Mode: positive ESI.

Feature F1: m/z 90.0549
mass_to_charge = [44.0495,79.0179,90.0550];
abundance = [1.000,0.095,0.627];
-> Ion C3H8NO2+, likely [M+H]+ of C3H7NO2; structure open. A better scan would help confirm this.
Structure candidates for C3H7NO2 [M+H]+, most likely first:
Alanine, CC(N)C(=O)O (0.25)
Sarcosine, CNCC(=O)O (0.03)
not listed (0.72)

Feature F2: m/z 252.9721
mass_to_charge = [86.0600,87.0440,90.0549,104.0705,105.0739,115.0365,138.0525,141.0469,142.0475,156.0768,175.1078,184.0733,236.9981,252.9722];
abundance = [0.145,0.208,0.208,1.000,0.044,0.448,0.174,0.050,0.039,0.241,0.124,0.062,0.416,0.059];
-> Composition C6H7KNaO7+; not identified further. This ion alone may not settle the call. Some main peaks are unassigned, so the spectrum may be mixed.

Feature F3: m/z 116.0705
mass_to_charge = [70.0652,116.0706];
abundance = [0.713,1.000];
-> Composition C5H10NO2+; not identified further. Likely class: Carboxylic acids and derivatives. Possibly formed in the source.

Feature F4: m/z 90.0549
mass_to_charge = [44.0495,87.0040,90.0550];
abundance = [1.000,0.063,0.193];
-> Ion C3H8NO2+, likely [M+H]+ of C3H7NO2; structure open. Likely class: Carboxylic acids and derivatives.
Structure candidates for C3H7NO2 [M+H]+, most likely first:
Alanine, CC(N)C(=O)O (0.29)
Sarcosine, CNCC(=O)O (0.12)
not listed (0.59)

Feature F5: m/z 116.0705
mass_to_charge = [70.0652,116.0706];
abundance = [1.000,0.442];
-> Composition C5H10NO2+; not identified further. Likely class: Carboxylic acids and derivatives. Possibly formed in the source.

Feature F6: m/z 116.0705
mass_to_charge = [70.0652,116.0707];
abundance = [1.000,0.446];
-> Composition C5H10NO2+; not identified further. Likely class: Carboxylic acids and derivatives. Possibly formed in the source.

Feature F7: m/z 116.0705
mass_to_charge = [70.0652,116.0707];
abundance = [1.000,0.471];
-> [M+H]+ of C5H9NO2, probably Proline, O=C(O)C1CCCN1. A better scan would help confirm this.
Structure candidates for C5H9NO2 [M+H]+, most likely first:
Proline, O=C(O)C1CCCN1 (0.86)
not listed (0.14)

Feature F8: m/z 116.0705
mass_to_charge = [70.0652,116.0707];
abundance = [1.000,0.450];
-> [M+H]+ of C5H9NO2, probably Proline, O=C(O)C1CCCN1. A better scan would help confirm this.
Structure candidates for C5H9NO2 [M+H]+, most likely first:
Proline, O=C(O)C1CCCN1 (0.86)
not listed (0.14)

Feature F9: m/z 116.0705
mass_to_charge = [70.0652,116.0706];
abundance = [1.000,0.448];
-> [M+H]+ of C5H9NO2, probably Proline, O=C(O)C1CCCN1. A better scan would help confirm this.
Structure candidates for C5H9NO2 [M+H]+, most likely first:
Proline, O=C(O)C1CCCN1 (0.86)
not listed (0.14)

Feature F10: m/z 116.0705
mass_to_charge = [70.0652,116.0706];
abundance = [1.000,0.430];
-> Composition C5H10NO2+; not identified further. Possibly formed in the source.

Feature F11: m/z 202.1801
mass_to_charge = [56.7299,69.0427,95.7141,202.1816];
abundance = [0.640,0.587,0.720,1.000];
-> Composition C11H24NO2+; not identified further. A better scan would help confirm this.

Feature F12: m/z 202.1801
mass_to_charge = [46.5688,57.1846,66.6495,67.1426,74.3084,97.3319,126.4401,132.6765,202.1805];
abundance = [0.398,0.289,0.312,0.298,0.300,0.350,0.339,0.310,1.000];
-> Composition C11H24NO2+; not identified further. A better scan would help confirm this. Some main peaks are unassigned, so the spectrum may be mixed.

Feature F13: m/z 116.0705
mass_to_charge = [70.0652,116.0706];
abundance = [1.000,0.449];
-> Composition C5H10NO2+; not identified further. Likely class: Carboxylic acids and derivatives. Possibly formed in the source.

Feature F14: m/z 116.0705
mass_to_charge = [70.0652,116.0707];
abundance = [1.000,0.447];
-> Composition C5H10NO2+; not identified further. Possibly formed in the source.

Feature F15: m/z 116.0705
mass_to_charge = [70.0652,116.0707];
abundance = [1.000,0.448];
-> Composition C5H10NO2+; not identified further. Possibly formed in the source.

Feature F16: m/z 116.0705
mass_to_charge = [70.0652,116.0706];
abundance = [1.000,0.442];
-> Composition C5H10NO2+; not identified further. Possibly formed in the source.

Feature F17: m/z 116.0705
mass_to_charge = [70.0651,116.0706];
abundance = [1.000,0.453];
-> Composition C5H10NO2+; not identified further. Likely class: Carboxylic acids and derivatives. Possibly formed in the source.

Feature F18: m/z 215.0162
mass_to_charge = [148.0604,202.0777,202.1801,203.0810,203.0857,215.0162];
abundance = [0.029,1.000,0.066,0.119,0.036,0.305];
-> Composition C6H8NaO7+; not identified further. A better scan would help confirm this. Some main peaks are unassigned, so the spectrum may be mixed.

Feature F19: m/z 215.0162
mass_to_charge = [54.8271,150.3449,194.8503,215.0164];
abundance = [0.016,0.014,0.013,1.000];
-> Composition C6H8NaO7+; not identified further. A better scan would help confirm this.

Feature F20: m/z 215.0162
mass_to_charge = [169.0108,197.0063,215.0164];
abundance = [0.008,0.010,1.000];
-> Main product ions: 197.0063 C6H6NaO6+, 169.0108 C5H6NaO5+. Tentatively Citric acid, O=C(O)CC(O)(CC(=O)O)C(=O)O (C6H8O7, [M+Na]+).
Structure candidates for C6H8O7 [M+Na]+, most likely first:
Citric acid, O=C(O)CC(O)(CC(=O)O)C(=O)O (0.56)
Isocitric acid, O=C(O)CC(C(=O)O)C(O)C(=O)O (0.14)
Glucaro-1,4-lactone, O=C1OC(C(O)C(=O)O)C(O)C1O (0.05)
3-hydroxypropane-1,1,3-tricarboxylic acid, O=C(O)C(O)CC(C(=O)O)C(=O)O (0.04)
5-dehydro-4-deoxy-glucaric acid, O=C(O)C(=O)CC(O)C(O)C(=O)O (0.03)
not listed (0.18)

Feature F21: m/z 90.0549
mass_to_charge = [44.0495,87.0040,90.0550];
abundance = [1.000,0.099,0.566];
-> Ion C3H8NO2+, likely [M+H]+ of C3H7NO2; structure open.
Structure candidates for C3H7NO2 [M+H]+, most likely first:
Alanine, CC(N)C(=O)O (0.29)
Sarcosine, CNCC(=O)O (0.12)
not listed (0.59)

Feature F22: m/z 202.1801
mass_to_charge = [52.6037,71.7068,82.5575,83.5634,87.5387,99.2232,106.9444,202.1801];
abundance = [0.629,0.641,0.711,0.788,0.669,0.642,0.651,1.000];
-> Composition C11H24NO2+; not identified further. A better scan would help confirm this. Some main peaks are unassigned, so the spectrum may be mixed.

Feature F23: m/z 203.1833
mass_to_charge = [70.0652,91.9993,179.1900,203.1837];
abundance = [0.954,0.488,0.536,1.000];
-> Tentative composition C11H24NO2+. What was isolated is the M+1 isotope of that ion.

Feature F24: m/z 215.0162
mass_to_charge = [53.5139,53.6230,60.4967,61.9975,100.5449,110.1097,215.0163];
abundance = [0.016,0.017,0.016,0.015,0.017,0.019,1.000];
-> Composition C6H8NaO7+; not identified further. A better scan would help confirm this.

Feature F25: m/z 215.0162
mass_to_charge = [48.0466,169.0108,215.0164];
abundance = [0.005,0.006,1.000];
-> Ion C6H8NaO7+, likely [M+Na]+ of C6H8O7; structure open. A better scan would help confirm this.
Structure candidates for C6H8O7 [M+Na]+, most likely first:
Citric acid, O=C(O)CC(O)(CC(=O)O)C(=O)O (0.33)
Glucaro-1,4-lactone, O=C1OC(C(O)C(=O)O)C(O)C1O (0.19)
2-(dioxiran-3-ylmethyl)-2-hydroxybutanedioic acid, O=C(O)CC(O)(CC1OO1)C(=O)O (0.06)
not listed (0.42)

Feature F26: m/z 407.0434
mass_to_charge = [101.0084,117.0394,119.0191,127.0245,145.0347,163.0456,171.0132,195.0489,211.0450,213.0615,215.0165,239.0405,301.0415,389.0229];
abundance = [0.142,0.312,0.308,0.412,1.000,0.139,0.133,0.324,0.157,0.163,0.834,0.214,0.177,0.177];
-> Composition C12H16NaO14+; not identified further. This ion alone may not settle the call.

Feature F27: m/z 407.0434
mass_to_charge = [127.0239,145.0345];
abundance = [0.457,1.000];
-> Composition C12H16NaO14+; not identified further. This ion alone may not settle the call.

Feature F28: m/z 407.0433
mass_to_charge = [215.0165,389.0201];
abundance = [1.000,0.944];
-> [2M+Na]+ of C6H8O7, probably Citric acid, O=C(O)CC(O)(CC(=O)O)C(=O)O. This ion alone may not settle the call.

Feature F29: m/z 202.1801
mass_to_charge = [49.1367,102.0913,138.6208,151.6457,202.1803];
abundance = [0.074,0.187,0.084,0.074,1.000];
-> Composition C11H24NO2+; not identified further. A better scan would help confirm this.
